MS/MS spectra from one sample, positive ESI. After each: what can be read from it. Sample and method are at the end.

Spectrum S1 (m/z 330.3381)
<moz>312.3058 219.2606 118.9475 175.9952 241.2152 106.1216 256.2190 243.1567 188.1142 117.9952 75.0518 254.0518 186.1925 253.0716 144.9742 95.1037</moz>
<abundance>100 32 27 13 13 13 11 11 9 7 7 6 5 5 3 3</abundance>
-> Tentative composition C20H44NO2+. Much of the strong signal is not assigned to this ion. RT 17.0 min.

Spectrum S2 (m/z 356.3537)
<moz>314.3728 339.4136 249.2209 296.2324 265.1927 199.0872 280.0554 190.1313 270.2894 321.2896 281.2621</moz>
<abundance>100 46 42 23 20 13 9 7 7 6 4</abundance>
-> Tentative composition C22H46NO2+. Much of the strong signal is not assigned to this ion. RT 16.9 min.

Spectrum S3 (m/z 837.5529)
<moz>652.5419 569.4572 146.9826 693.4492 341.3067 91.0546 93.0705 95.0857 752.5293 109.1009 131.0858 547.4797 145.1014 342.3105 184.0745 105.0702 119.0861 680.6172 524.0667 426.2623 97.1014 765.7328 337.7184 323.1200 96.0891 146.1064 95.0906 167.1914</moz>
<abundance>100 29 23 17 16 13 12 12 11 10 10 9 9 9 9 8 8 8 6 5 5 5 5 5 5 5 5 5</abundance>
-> Composition C46H79NO10P+; not identified further. The selected precursor is its M+1 isotope peak. RT 16.9 min.

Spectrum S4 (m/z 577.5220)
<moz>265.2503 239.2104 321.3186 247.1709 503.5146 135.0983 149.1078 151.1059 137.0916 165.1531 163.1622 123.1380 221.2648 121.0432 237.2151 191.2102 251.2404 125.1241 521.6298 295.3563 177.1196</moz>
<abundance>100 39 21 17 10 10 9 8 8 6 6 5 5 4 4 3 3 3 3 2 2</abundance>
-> Tentative composition C37H69O4+. A better scan would help confirm this. RT 16.9 min.

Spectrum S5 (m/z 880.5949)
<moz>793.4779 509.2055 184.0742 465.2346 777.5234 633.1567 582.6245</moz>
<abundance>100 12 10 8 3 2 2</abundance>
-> Tentative composition C45H87NO13P+. A better scan would help confirm this. RT 17.0 min.

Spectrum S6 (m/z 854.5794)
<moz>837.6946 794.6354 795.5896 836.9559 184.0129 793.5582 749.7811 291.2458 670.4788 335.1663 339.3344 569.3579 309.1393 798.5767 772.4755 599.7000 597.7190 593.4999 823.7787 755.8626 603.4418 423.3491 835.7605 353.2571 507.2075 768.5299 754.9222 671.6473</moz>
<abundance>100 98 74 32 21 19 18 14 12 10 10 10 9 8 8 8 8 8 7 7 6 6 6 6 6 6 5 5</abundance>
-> Tentative composition C43H85NO13P+. A better scan would help confirm this. Much of the strong signal is not assigned to this ion. RT 16.9 min.

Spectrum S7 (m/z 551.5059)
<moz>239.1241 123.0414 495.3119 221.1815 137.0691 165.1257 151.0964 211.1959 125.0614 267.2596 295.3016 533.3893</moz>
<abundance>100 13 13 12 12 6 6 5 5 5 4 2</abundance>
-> Tentative composition C35H67O4+. A better scan would help confirm this. Much of the strong signal is not assigned to this ion. RT 16.8 min.

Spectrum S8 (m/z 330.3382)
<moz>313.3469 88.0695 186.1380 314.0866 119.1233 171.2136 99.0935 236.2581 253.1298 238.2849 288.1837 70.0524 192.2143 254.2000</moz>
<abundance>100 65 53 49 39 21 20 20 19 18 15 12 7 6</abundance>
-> Composition C20H44NO2+; not identified further. Much of the strong signal is not assigned to this ion. RT 16.5 min.

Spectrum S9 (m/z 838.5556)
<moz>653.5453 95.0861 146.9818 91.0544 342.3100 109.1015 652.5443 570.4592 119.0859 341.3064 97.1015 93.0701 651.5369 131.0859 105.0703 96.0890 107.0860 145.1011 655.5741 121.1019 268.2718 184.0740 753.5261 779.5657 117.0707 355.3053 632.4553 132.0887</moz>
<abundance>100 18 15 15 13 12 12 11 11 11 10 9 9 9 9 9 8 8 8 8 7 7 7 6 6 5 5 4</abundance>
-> Tentatively the lipid PS 40:6 (C46H78NO10P, [M+H]+). The selected precursor is its M+2 isotope peak. Estimated probability 0.63. RT 17.0 min.

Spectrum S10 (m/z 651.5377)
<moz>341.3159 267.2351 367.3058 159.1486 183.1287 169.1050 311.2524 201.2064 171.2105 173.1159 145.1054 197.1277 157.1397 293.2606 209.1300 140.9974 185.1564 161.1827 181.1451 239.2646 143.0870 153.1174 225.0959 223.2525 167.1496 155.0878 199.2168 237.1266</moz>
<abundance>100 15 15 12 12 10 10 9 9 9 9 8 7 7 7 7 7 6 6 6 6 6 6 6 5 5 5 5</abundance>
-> Tentative composition C43H71O4+. A better scan would help confirm this. Much of the strong signal is not assigned to this ion. RT 16.7 min.

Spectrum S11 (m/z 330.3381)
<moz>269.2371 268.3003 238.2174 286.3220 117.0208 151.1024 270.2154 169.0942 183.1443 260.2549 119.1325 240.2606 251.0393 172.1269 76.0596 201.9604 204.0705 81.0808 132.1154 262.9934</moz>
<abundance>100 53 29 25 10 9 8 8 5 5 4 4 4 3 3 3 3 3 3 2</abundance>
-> Composition C20H44NO2+; not identified further. Much of the strong signal is not assigned to this ion. RT 16.7 min.

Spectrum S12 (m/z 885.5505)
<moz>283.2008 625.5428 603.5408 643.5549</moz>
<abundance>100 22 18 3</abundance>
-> Tentative composition C45H83NaO13P+. A better scan would help confirm this. RT 17.0 min.

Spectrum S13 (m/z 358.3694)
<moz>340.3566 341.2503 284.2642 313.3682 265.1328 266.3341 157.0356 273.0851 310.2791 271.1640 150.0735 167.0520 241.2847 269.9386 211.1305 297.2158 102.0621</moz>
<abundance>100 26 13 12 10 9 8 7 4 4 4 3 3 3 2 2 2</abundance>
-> Tentative composition C22H48NO2+. A better scan would help confirm this. RT 16.8 min.

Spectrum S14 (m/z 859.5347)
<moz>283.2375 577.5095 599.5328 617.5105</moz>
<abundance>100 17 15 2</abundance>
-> Tentative composition C43H81NaO13P+. A better scan would help confirm this. RT 16.8 min.

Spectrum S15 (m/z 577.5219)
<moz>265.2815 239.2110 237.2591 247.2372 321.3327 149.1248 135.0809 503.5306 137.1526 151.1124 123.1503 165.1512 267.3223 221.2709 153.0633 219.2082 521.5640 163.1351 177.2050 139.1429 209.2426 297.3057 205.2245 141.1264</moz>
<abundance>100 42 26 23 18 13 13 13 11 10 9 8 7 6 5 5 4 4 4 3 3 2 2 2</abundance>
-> Tentative composition C37H69O4+. Much of the strong signal is not assigned to this ion. RT 17.0 min.

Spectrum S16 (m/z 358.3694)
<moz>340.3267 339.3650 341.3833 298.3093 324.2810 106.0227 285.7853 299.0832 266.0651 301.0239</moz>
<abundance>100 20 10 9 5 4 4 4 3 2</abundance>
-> Tentative composition C22H48NO2+. Much of the strong signal is not assigned to this ion. RT 16.6 min.

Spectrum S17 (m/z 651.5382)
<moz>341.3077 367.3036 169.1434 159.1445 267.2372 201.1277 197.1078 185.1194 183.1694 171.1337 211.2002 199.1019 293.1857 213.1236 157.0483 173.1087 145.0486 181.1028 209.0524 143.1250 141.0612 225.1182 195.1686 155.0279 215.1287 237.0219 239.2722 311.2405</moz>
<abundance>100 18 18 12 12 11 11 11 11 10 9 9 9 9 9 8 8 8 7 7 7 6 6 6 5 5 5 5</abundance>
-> Tentative composition C43H71O4+. RT 16.9 min.
Annotated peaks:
  181.1028 C14H13+
  201.1277 C14H17O+
  215.1287 C11H19O4+
  341.3077 C21H41O3+

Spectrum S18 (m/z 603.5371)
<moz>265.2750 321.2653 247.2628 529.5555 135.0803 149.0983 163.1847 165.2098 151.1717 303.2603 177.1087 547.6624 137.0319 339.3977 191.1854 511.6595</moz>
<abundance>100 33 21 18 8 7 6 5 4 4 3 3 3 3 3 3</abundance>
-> Tentative composition C39H71O4+. Much of the strong signal is not assigned to this ion. RT 16.9 min.

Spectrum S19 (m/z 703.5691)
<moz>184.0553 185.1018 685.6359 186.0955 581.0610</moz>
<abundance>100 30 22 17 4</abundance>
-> Tentative composition C47H75O4+. A better scan would help confirm this. Much of the strong signal is not assigned to this ion. RT 16.5 min.

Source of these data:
Species: Homo sapiens
Acquired on: LTQ Orbitrap Velos
Run details: material: cells; treatment: viral protein orf7a plasmid; strain: HEK293T; time: 48 h
Title: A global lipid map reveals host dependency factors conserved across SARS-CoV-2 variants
